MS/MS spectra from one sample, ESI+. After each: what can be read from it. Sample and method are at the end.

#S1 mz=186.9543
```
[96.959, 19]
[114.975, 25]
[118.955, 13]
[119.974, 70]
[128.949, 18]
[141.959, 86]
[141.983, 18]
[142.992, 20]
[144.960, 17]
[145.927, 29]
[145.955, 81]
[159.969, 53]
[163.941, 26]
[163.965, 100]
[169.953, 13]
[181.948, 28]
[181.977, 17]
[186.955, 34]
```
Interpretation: Likely inorganic or metal-containing ion. Confidence 0.80. Retention time: 0.8 min.

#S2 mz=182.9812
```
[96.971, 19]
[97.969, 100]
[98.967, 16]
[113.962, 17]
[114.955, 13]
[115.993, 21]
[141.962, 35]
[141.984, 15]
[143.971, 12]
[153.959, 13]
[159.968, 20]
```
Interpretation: Likely inorganic or metal-containing ion. A better scan would help confirm this. Confidence 0.74. Retention time: 0.8 min.

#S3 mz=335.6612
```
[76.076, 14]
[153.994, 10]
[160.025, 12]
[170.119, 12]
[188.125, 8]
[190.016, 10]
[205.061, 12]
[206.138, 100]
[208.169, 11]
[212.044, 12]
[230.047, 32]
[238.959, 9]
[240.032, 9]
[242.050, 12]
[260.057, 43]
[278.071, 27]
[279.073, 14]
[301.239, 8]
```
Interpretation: Small ions: 76.076 C3H10NO+. No confident formula. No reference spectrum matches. Retention time: 0.8 min.

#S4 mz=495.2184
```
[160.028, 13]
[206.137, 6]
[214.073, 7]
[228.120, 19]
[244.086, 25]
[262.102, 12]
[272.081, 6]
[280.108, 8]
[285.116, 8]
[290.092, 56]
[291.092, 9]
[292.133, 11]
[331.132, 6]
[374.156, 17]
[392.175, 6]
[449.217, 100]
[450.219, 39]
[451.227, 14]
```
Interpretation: Losses from the precursor: CO2 to 451.227, CH2O2 to 449.217. No confident formula. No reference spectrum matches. Retention time: 0.9 min.

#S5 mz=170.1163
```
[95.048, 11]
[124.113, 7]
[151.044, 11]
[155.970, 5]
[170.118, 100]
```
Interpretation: Best ion formula, uncertain: C9H16NO2+. Confidence 0.59. Retention time: 0.9 min.

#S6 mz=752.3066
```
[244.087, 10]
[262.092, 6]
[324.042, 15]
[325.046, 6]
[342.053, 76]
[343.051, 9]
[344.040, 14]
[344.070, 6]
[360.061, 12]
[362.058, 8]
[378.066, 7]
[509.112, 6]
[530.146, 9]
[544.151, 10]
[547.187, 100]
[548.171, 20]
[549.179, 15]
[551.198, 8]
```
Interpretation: Ranked ion formulas (unconfirmed): C43H46NO11+ 0.12. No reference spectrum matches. Retention time: 1.0 min.

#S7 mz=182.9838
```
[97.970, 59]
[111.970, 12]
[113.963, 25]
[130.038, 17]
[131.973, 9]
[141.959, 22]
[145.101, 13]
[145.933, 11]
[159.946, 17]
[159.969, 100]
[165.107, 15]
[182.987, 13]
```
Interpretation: Likely inorganic or metal-containing ion. Confidence 0.80. Retention time: 1.1 min.

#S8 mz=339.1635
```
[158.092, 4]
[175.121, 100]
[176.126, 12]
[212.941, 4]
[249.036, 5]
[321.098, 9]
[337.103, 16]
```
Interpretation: Best ion formula, uncertain: C15H23N4O5+. Confidence 0.58. Retention time: 1.2 min.
Ranked candidates for C15H22N4O5 [M+H]+: N=C(N)NCCCC(NC(Cc1ccc(O)cc1)C(=O)O)C(=O)O, p=30%; other, p=70%

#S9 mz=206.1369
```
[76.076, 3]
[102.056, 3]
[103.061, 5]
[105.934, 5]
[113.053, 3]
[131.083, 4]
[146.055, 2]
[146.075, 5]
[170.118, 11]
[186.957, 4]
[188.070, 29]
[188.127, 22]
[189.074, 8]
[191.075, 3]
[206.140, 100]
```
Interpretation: Losses from the precursor: H2O to 188.127. Best ion formula, uncertain: C9H20NO4+. Retention time: 1.2 min.

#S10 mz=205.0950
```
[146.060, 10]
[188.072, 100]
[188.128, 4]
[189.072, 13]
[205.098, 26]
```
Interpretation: Likely Tryptophan, NC(Cc1c[nH]c2ccccc12)C(=O)O (C11H12N2O2, [M+H]+). Class: Indoles and derivatives. Confidence 0.82. Retention time: 1.2 min.
Ranked candidates for C11H12N2O2 [M+H]+: Tryptophan, NC(Cc1c[nH]c2ccccc12)C(=O)O, p=82%; other, p=18%

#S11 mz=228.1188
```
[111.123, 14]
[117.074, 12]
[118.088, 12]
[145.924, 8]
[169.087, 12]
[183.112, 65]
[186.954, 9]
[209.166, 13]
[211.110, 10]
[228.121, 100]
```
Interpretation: Best ion formula, uncertain: C9H19NNaO4+. Another ion of the same compound would help confirm this. Retention time: 1.4 min.

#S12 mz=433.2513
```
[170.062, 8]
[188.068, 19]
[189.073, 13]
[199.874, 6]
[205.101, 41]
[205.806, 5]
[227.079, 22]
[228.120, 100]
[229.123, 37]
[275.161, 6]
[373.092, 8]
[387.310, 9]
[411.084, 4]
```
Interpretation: Likely Dexpanthenol, CC(C)(CO)C(O)C(=O)NCCCO (C9H19NO4, [2M+Na]+). Another ion of the same compound would help confirm this. Confidence 0.73. Retention time: 1.4 min.

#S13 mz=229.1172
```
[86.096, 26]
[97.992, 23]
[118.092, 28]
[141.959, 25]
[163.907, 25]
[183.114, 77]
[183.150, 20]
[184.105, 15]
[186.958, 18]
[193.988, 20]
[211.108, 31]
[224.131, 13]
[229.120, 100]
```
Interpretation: Losses from the precursor: H2O to 211.108. Ion formula C10H17N2O4+; adduct and structure open. A better scan would help confirm this. Retention time: 1.5 min.

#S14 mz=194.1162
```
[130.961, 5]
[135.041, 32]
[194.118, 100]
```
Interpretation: Best ion formula, uncertain: C11H16NO2+. A better scan would help confirm this. Retention time: 1.6 min.

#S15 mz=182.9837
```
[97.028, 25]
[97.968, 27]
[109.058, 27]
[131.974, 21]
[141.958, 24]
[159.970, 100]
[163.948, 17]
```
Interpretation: Likely inorganic or metal-containing ion. Confidence 0.80. Retention time: 1.7 min.

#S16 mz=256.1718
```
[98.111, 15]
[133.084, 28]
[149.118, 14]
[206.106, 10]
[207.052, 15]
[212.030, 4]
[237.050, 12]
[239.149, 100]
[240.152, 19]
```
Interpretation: Ranked ion formulas (unconfirmed): C14H26NOS+ 0.71. Top candidate: [M+H]+ of C14H25NOS. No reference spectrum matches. Retention time: 1.8 min.

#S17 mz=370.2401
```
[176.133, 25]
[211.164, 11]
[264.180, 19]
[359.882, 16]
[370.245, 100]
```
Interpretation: Best ion formula, uncertain: C16H36NO8+. A better scan would help confirm this. Retention time: 1.9 min.

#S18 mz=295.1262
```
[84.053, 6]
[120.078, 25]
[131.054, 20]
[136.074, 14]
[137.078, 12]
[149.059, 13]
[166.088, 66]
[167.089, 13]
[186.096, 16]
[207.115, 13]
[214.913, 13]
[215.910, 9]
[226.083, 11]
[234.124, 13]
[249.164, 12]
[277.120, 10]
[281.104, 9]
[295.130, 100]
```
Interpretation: Best ion formula, uncertain: C14H19N2O5+. Retention time: 2.0 min.

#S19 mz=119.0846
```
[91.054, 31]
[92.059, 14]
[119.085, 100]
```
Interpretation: Losses from the precursor: C2H4 to 91.054. Ion formula C9H11+; adduct and structure open. A better scan would help confirm this. Confidence 0.95. Retention time: 2.0 min.

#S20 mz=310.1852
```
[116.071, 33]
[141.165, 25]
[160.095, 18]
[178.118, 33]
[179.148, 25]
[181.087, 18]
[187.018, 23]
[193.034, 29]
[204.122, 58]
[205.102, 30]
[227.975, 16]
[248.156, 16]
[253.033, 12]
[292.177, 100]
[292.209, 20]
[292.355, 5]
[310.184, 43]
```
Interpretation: C13H28NO7+; most likely C13H27NO7 as [M+H]+. No structure assigned. A better scan would help confirm this. Confidence 0.90. Retention time: 2.0 min.
Ranked candidates for C13H27NO7 [M+H]+: O=CN(CCOCCOCCO)CCOCCOCCO (in silico), p=13%; CNC(=O)COCCOCCOCCOCCOCCO, p=4%; other, p=83%

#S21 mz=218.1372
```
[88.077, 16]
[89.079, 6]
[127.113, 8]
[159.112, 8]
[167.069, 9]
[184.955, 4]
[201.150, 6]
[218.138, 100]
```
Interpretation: Best ion formula, uncertain: C10H20NO4+. A better scan would help confirm this. Retention time: 2.1 min.

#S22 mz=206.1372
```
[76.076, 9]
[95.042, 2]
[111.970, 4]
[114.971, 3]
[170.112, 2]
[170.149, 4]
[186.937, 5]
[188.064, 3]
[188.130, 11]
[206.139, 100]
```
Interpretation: [M+H]+ of C9H19NO4; best candidate, uncertain: Dexpanthenol, CC(C)(CO)C(O)C(=O)NCCCO. Retention time: 2.1 min.

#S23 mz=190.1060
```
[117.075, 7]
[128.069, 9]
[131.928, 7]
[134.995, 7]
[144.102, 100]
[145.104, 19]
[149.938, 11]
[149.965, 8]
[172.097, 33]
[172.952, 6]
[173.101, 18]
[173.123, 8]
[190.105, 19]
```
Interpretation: Losses from the precursor: H2O to 172.097, CH2O2 to 144.102. Ion formula C8H16NO4+; adduct and structure open. Class: Carboxylic acids and derivatives. A better scan would help confirm this. Confidence 0.98. Retention time: 2.1 min.

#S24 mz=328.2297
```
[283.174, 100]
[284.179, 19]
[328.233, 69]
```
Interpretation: Losses from the precursor: C2H7N to 283.174. [M+NH4]+ of C14H30O7; best candidate, uncertain: CCOCCOCCOCCOCCOCCOCCO. Class: Organooxygen compounds. A better scan would help confirm this. Confidence 0.56. Retention time: 2.1 min.
Ranked candidates for C14H30O7 [M+NH4]+: CCOCCOCCOCCOCCOCCOCCO, p=56%; other, p=44%

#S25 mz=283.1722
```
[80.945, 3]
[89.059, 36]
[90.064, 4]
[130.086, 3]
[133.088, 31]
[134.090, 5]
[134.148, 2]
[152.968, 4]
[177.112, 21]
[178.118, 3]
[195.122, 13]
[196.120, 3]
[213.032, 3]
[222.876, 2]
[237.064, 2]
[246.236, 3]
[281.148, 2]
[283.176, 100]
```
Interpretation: Tentatively Hexaethylene glycol, OCCOCCOCCOCCOCCOCCO or a related isomer (C12H26O7, [M+H]+). A better scan would help confirm this. Confidence 0.58. Retention time: 2.2 min.
Ranked candidates for C12H26O7 [M+H]+: Hexaethylene glycol, OCCOCCOCCOCCOCCOCCO, p=35%; other, p=65%

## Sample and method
Mass spectrometer: maXis
Preparation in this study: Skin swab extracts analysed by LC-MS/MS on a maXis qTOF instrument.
Sample metadata: run type: pooled QC
Title: skin swabs
